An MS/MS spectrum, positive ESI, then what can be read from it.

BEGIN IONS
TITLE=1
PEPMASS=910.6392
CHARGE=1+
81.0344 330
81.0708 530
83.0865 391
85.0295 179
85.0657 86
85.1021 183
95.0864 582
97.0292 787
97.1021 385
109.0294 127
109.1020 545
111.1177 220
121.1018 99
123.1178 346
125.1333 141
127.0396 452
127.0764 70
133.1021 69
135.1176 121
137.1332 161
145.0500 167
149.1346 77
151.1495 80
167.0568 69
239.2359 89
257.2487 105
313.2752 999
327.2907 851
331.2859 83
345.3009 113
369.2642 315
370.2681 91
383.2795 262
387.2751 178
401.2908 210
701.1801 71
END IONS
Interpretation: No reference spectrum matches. No confident formula. Small ions: 127.0396 C6H7O3+, 109.1020 C8H13+, 97.0292 C5H5O2+, 95.0864 C7H11+, 81.0708 C6H9+. RT 554 s.

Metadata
Organisms in the study include: Epicoccum, Bacillus
MS platform: Q Exactive
Preparation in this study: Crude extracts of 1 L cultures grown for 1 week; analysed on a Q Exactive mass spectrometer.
Time: 1 week
Material: crude extract of culture
Data set: Florida Citrus Strains crude extracts - 02212020
Tags: citrus
